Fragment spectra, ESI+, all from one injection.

Spectrum(spectrum="S1", selected_ion_mz=247.1148, precursor_charge="1+", ms2={215.0893: (100, "C8H16NaO5+ (loss of CH4O)"), 247.1154: (51, "C9H20NaO6+ precursor"), 167.1075: 11, 185.1169: 9, 102.0550: 8, 155.1071: (7, "C9H15O2+ (loss of H5NaO4)"), 216.0923: 7, 184.0969: 6, 195.1014: 5, 219.0541: 5, 201.0432: 5, 109.0649: (5, "C7H9O+"), 127.0753: (5, "C7H11O2+"), 99.0443: (5, "C5H7O2+")})
Call: Best ion formula, uncertain: C9H20NaO6+. This scan alone may not settle the call. Observed at 39 s.

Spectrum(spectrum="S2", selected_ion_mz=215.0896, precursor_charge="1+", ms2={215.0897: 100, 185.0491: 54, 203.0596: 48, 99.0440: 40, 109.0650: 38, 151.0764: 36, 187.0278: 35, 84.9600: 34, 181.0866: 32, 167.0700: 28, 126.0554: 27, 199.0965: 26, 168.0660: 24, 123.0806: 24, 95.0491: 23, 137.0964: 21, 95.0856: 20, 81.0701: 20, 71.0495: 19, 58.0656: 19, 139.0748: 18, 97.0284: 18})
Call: Best ion formula, uncertain: C8H16NaO5+. The call may need more than this one scan. Observed at 39 s.

Spectrum(spectrum="S3", selected_ion_mz=270.1910, precursor_charge="1+", ms2={175.0966: (100, "C8H15O4+ (loss of C3H13NO2)"), 87.0442: (45, "C4H7O2+"), 167.0700: 15, 70.0656: 15, 200.0134: 14, 229.0008: 12, 253.1556: 9, 201.0427: 8, 112.0871: 7, 193.1084: (7, "C8H17O5+ (loss of C3H11NO)"), 176.1000: 6, 59.0496: (6, "C3H7O+"), 55.9349: 6, 191.0343: 6, 165.1019: 5, 239.0892: 5, 219.0546: 5, 125.0595: (5, "C7H9O2+"), 84.9600: 5, 253.1048: 5, 235.1446: 5, 67.0545: (5, "C5H7+")})
Call: Best ion formula, uncertain: C11H28NO6+. Observed at 39 s.

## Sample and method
Species: Homo sapiens
MS platform: Q Exactive
Study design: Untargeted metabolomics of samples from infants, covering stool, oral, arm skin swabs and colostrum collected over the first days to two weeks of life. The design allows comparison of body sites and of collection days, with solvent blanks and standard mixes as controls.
Time: day 4
Method: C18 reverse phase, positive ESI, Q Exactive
Material: arm skin swab
Extract: ethanol-water (9:1)
